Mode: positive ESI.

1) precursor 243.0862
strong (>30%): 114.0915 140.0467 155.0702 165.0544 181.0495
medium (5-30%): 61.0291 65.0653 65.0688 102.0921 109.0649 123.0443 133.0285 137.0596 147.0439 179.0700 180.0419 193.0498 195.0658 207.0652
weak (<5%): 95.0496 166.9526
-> By mass alone: 155.0702 C8H11O3+, 123.0443 C7H7O2+, 109.0649 C7H9O+. Formula: undetermined. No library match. RT = 1.2 min

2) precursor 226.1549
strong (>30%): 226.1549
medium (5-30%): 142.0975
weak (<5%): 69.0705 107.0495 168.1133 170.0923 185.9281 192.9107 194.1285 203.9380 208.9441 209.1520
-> By mass alone: 170.0923 C7H12N3O2+, 168.1133 C8H14N3O+, 142.0975 C6H12N3O+, 107.0495 C7H7O+. Formula: undetermined. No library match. RT = 1.2 min

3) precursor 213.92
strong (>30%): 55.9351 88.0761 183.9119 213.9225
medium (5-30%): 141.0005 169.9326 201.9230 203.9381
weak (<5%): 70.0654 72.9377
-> Reads as inorganic or metal-containing ion. RT = 1.2 min

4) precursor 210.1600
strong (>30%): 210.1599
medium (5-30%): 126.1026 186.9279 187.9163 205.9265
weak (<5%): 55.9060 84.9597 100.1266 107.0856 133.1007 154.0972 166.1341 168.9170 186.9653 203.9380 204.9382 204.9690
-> By mass alone: 166.1341 C9H16N3+, 126.1026 C6H12N3+, 107.0856 C8H11+. Formula: undetermined. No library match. RT = 1.2 min

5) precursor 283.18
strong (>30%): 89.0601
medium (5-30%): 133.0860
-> By mass alone: 133.0860 C6H13O3+, 89.0601 C4H9O2+. Formula: undetermined. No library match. RT = 1.3 min

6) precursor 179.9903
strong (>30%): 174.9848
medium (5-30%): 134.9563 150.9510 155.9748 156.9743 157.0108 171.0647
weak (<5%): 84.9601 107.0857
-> Reads as inorganic or metal-containing ion. RT = 1.3 min

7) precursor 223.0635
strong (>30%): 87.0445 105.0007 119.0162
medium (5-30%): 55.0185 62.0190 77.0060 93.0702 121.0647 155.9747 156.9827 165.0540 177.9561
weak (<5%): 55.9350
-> By mass alone: 121.0647 C8H9O+, 93.0702 C7H9+, 87.0445 C4H7O2+. Formula: undetermined. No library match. RT = 1.3 min

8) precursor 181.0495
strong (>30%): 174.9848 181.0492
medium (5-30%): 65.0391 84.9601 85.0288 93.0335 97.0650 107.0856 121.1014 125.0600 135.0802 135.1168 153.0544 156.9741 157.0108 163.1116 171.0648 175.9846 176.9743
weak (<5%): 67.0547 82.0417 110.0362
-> By mass alone: 125.0600 C7H9O2+, 93.0335 C6H5O+, 85.0288 C4H5O2+, 65.0391 C5H5+. Formula: undetermined. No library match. RT = 1.4 min

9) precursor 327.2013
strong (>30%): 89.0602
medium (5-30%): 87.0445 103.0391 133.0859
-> By mass alone: 133.0859 C6H13O3+, 103.0391 C4H7O3+, 89.0602 C4H9O2+, 87.0445 C4H7O2+. Formula: undetermined. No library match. RT = 1.4 min

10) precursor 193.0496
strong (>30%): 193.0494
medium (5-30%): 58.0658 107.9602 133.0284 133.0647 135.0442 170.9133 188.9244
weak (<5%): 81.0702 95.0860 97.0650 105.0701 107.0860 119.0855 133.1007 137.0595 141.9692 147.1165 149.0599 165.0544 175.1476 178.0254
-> By mass alone: 133.0647 C9H9O+, 105.0701 C8H9+. Formula: undetermined. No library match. RT = 1.4 min

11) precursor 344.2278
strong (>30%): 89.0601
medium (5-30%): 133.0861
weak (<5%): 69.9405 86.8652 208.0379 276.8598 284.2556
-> By mass alone: 133.0861 C6H13O3+, 89.0601 C4H9O2+. Formula: undetermined. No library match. RT = 1.4 min

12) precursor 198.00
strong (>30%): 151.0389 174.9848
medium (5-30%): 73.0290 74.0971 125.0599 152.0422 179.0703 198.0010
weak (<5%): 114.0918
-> By mass alone: 73.0290 C3H5O2+. Formula: undetermined. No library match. RT = 1.5 min

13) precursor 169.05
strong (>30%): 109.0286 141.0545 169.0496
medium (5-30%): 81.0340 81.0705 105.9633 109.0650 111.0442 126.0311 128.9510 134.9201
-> By mass alone: 141.0545 C7H9O3+, 111.0442 C6H7O2+, 109.0650 C7H9O+, 109.0286 C6H5O2+, 81.0705 C6H9+, 81.0340 C5H5O+. Formula: undetermined. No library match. RT = 1.6 min

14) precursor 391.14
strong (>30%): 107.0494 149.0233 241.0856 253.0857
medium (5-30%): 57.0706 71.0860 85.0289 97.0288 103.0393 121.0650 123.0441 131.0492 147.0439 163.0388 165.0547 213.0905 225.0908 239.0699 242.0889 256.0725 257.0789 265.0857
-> By mass alone: 149.0233 C8H5O3+, 123.0441 C7H7O2+, 121.0650 C8H9O+, 107.0494 C7H7O+, 103.0393 C4H7O3+, 97.0288 C5H5O2+, 85.0289 C4H5O2+, 71.0860 C5H11+. Formula: undetermined. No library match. RT = 1.6 min

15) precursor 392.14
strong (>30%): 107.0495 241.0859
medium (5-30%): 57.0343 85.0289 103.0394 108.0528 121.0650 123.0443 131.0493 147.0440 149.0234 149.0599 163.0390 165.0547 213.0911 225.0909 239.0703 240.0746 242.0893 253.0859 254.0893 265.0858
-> Likely calcium adduct ion: CaC13H28N4O5S+. RT = 1.6 min

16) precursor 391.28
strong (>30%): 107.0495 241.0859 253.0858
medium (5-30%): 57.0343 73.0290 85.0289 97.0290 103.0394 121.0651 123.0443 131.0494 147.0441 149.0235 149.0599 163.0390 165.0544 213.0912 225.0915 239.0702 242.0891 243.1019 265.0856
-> By mass alone: 123.0443 C7H7O2+, 121.0651 C8H9O+, 107.0495 C7H7O+, 103.0394 C4H7O3+, 97.0290 C5H5O2+, 85.0289 C4H5O2+. Formula: undetermined. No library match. RT = 1.6 min

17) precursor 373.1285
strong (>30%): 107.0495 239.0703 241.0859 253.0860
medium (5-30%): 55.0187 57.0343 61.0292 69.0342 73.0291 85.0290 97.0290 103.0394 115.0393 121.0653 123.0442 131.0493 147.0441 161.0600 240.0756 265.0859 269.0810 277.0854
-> By mass alone: 123.0442 C7H7O2+, 121.0653 C8H9O+, 115.0393 C5H7O3+, 107.0495 C7H7O+, 103.0394 C4H7O3+, 97.0290 C5H5O2+, 85.0290 C4H5O2+. Formula: undetermined. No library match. RT = 1.6 min

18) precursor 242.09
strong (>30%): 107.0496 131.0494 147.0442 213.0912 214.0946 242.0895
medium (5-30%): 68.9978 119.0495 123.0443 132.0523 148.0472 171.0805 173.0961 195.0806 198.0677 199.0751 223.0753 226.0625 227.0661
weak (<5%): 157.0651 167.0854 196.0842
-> By mass alone: 173.0961 C12H13O+, 123.0443 C7H7O2+, 107.0496 C7H7O+. Formula: undetermined. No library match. RT = 1.6 min

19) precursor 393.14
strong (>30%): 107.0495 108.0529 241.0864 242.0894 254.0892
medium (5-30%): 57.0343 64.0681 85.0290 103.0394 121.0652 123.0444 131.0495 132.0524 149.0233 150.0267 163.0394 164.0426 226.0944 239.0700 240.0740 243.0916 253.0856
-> By mass alone: 149.0233 C8H5O3+, 123.0444 C7H7O2+, 121.0652 C8H9O+, 107.0495 C7H7O+, 103.0394 C4H7O3+, 85.0290 C4H5O2+. Formula: undetermined. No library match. RT = 1.6 min

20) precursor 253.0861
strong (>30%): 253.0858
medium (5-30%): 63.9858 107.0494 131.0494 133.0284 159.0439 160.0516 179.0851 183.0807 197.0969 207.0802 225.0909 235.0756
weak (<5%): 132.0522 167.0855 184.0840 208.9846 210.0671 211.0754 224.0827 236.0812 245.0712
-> By mass alone: 107.0494 C7H7O+. Formula: undetermined. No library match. RT = 1.6 min

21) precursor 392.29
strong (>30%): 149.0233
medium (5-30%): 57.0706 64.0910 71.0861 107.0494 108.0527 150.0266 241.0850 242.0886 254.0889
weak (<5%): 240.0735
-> By mass alone: 149.0233 C8H5O3+, 107.0494 C7H7O+, 71.0861 C5H11+. Formula: undetermined. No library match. RT = 1.6 min

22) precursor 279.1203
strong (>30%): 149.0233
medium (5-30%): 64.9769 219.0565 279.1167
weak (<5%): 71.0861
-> Formula: undetermined. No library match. RT = 1.6 min

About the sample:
Sample origin: Euphorbiaceae
Mass spectrometer: Q-Exactive Plus
Study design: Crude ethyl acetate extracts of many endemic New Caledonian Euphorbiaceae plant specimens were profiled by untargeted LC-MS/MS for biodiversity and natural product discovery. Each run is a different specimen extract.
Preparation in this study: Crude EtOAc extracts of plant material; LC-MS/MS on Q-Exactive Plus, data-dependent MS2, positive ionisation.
Setting: New Caledonia
Material: plant crude extract
Extract: ethyl acetate
Method: Q-Exactive Plus, ddMS2, positive mode
Data set: New Caledonian Euphorbiaceae part2
